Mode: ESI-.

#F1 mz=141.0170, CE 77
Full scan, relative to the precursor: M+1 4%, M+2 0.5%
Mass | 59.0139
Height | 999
label | C2H3O2- (loss of C2H3NaO2)
Assignment: Tentative composition C4H6NaO4-. Another ion of the same compound would help confirm this. Elutes at 787 s.

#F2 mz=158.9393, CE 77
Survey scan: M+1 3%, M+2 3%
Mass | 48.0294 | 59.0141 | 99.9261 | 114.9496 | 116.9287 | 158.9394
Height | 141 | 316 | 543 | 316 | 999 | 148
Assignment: Reads as inorganic or metal-containing ion. Elutes at 786 s.

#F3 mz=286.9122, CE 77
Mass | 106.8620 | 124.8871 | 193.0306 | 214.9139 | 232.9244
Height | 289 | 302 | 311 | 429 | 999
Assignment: Reads as inorganic or metal-containing ion. Elutes at 789 s.

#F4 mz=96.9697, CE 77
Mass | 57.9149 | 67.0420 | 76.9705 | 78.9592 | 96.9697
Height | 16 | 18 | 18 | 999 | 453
label | - | - | - | CClO2- (loss of H2O) | precursor
Assignment: Tentative composition CH2ClO3-. Elutes at 789 s.
Chance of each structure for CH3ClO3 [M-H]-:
chloromethanetriol, OC(O)(O)Cl: 37%
none of these: 63%

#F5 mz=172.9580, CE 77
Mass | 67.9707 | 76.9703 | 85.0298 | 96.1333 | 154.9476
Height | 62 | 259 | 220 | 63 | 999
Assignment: Reads as inorganic or metal-containing ion. The spectrum may be mixed. Elutes at 784 s.

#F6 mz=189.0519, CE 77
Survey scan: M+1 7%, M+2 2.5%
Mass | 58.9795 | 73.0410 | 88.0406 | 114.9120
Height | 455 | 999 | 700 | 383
label | - | C2H5N2O- | C3H6NO2- | -
Assignment: Ion C6H9N2O5-, likely [M-H]- of C6H10N2O5; structure open. Likely class: Carboxylic acids and derivatives. Elutes at 789 s.
Chance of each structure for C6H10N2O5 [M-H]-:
Glycyl-dl-aspartic acid, NCC(=O)NC(CC(=O)O)C(=O)O: 40%
NC(=O)CN(CC(=O)O)CC(=O)O: 7%
CC(NC(=O)C(N)C(=O)O)C(=O)O (in silico): 3%
none of these: 50%

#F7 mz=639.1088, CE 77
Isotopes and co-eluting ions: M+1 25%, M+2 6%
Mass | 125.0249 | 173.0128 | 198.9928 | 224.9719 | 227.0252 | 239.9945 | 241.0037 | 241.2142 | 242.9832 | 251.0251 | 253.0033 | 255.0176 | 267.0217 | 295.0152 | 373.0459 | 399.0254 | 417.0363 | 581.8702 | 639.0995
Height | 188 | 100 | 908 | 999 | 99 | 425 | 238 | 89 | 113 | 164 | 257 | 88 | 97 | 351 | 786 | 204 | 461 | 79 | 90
label | C6H5O3- | C3H9O6S- | - | - | - | - | C7H5N4O4S- | - | - | - | - | - | - | - | - | - | - | - | -
Assignment: Tentative composition C26H23N8O8S2-. This scan alone may not settle the call. Elutes at 783 s.

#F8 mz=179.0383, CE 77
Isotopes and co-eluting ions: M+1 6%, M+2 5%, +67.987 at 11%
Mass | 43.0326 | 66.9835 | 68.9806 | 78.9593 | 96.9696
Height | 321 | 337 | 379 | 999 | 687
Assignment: Reads as inorganic or metal-containing ion. Elutes at 786 s.

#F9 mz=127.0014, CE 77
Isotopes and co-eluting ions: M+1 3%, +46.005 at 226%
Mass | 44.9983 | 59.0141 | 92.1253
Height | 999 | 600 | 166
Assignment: Likely salt cluster ion: C3H4O4Na-. This scan alone may not settle the call. Elutes at 787 s.

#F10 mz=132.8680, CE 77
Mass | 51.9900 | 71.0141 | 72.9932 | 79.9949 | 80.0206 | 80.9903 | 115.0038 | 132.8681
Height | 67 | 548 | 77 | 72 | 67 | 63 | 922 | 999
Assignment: No confident match or formula. The spectrum may be mixed. Elutes at 786 s.

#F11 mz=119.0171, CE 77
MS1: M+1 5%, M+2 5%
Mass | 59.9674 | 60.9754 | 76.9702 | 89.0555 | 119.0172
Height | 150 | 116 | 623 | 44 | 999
label | - | CHOS- (loss of C3H6O) | CHO2S- (loss of C3H6) | - | precursor
Assignment: Tentative composition C4H7O2S-. Likely class: Sulfonyls. Elutes at 785 s.

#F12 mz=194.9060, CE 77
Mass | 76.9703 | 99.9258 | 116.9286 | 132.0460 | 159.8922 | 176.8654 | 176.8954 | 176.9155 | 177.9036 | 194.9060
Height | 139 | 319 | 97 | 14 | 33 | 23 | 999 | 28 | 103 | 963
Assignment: Reads as inorganic or metal-containing ion. Elutes at 785 s.

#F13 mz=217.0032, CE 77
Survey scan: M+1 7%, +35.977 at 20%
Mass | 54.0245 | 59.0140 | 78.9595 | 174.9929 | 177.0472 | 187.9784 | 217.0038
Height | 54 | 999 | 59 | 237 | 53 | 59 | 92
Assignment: Precursor loses C2H2O to 174.9929. Tentative formulas, best first: C4H11O6P2- (71% of fragment height). Elutes at 785 s.

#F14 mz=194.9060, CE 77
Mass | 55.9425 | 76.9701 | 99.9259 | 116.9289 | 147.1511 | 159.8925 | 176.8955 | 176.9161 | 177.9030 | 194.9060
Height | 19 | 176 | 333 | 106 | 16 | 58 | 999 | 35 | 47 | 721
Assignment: Reads as inorganic or metal-containing ion. Elutes at 788 s.

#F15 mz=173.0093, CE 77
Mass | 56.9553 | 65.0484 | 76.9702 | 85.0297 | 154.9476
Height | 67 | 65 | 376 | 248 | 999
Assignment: Composition C6H5O6-; not identified further. This scan alone may not settle the call. Much of the strong signal is not assigned to this ion. The spectrum may be mixed. Elutes at 788 s.

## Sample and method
Organism: Escherichia coli
Mass spectrometer: Thermo Orbitrap Exploris 240
Preparation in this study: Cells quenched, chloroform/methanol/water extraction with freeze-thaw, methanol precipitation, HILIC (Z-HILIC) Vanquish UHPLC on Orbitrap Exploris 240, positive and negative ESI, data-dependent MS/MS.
Treatment: untreated growth control
Strain: clinical isolate
Time: 4 h
Material: bacterial cell pellet
Data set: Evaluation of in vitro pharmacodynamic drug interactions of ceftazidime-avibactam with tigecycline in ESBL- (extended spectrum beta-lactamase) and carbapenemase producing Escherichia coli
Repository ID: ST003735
